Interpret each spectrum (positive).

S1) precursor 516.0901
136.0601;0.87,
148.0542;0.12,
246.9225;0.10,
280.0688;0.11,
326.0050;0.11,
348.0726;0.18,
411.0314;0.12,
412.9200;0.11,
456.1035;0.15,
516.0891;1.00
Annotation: C14H24N5O12P2+; most likely C14H23N5O12P2 as [M+H]+. No structure assigned. This scan alone may not settle the call. Retention time: 3.4 min.
Peak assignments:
- 136.0601 C4H10NO4+
- 516.0891 C14H24N5O12P2+ precursor
Chance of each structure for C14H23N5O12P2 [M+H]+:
- COC(CO)COP(=O)(O)OP(=O)(O)OCC1OC(n2cnc3c(N)ncnc32)C(O)C1O, p=27%
- CC(O)C(O)COP(=O)(O)OP(=O)(O)OCC1OC(n2cnc3c(N)ncnc32)C(O)C1O, p=27%
- other, p=46%

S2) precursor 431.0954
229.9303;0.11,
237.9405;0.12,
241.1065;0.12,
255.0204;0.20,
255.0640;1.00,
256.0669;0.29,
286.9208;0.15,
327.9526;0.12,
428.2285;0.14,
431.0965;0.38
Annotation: Ion formula probably C21H19O10+. This scan alone may not settle the call. Retention time: 4.1 min.

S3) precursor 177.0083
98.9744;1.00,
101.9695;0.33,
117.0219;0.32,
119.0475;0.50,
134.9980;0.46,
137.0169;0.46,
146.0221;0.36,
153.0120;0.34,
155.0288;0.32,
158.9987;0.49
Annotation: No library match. No formula scored well. Precursor loses H2O to 158.9987, C2H2O to 134.9980. Retention time: 4.1 min.

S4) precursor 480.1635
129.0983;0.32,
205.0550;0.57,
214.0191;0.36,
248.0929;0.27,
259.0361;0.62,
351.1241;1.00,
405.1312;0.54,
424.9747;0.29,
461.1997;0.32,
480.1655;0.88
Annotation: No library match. No formula scored well. Precursor loses C2H5NO2 to 405.1312. Retention time: 4.2 min.

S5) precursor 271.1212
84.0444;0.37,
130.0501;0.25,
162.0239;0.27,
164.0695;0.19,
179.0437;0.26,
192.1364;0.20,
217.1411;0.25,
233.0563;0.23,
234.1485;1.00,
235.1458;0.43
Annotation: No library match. No formula scored well. Precursor loses HCl to 235.1458. Retention time: 4.3 min.

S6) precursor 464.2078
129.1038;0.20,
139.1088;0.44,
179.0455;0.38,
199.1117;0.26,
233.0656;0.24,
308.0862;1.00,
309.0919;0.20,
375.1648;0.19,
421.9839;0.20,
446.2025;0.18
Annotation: Ion formula C19H34N3O8S+; adduct and structure open. This scan alone may not settle the call. Retention time: 4.4 min.

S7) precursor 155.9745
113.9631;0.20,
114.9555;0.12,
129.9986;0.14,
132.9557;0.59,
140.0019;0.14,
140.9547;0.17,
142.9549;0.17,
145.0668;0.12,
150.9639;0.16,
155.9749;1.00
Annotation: Reads as inorganic or metal-containing ion. Retention time: 4.4 min.

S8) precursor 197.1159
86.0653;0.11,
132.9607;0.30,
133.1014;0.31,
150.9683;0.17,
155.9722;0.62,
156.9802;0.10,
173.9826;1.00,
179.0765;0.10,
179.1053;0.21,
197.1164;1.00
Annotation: Ion formula C11H17O3+; adduct and structure open. Some main peaks are unassigned, so the spectrum may be mixed. Retention time: 4.4 min.

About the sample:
Mass spectrometer: maXis
Sample: run type: pooled QC
Title: CalTech murine model autism study
